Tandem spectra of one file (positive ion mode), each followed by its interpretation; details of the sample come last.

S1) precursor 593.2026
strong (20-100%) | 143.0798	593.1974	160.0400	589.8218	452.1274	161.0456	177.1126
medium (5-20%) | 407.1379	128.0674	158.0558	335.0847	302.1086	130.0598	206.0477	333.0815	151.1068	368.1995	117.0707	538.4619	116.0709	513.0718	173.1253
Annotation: By mass alone: 151.1068 C5H15N2O3+, 116.0709 C5H10NO2+. Formula: undetermined. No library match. Observed at 206 s.

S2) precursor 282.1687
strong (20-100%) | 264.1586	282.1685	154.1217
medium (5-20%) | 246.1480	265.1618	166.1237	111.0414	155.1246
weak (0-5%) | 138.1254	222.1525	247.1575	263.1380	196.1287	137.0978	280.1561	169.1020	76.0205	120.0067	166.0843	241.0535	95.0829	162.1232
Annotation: Neutral losses: H2O to 264.1586, 2 H2O to 246.1480. Tentative formulas, best first: C15H24NO4+ (42% of fragment height). If right, neutral C15H23NO4, [M+H]+. Under C15H24NO4+: fragments: 264.1586 C15H22NO3+, 246.1480 C15H20NO2+, 154.1217 C9H16NO+. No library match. Observed at 209 s.

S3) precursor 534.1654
strong (20-100%) | 160.0426 [C6H10NO2S+]	350.1161 [C16H20N3O4S+]	143.0813 [C6H11N2O2+]	394.1143 [C19H16N5O5+]	141.0654 [C6H9N2O2+]	490.1761 [C22H28N5O6S+ (CO2 lost)]
medium (5-20%) | 147.0905 [C9H11N2+]	218.0771 [C7H12N3O5+]	259.0740	480.0890	531.7961	174.0549 [C10H8NO2+]	201.0688	376.1010	113.0694	491.2045	132.0404 [C3H6N3O3+]	142.0668	462.2662	87.0265 [C4H7S+]	144.0831	132.0803 [C9H10N+]
Annotation: Best ion formula, uncertain: C23H28N5O8S+. (p = 0.57). Observed at 210 s.
Chance of each structure for C23H27N5O8S [M+H]+: CCN1CCN(C(=O)NC(C(=O)NC2C(=O)[N+]3([O-])C2SC(C)(C)C3C(=O)O)c2ccccc2)C(=O)C1=O 6%; CCN1CCN(C(=O)NC(O)(C(=O)NC2C(=O)N3C2SC(C)(C)C3C(=O)O)c2ccccc2)C(=O)C1=O 6%; CCN1CCN(C(=O)NC(C(=O)NOC2C(=O)N3C2SC(C)(C)C3C(=O)O)c2ccccc2)C(=O)C1=O 5%; CCN1CCN(C(=O)NC(C(=O)NC2C(=O)N3C2SC(C)(C)C3C(=O)O)c2cccc(O)c2)C(=O)C1=O (in silico) 4%; other 79%

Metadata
Source: Homo sapiens
Mass spectrometer: maXis impact HD
Material: stool (fecal swab)
Method: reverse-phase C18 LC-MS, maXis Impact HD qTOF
Extract: 90% ethanol-water
Title: American Gut Phase 1 - Metabolomics
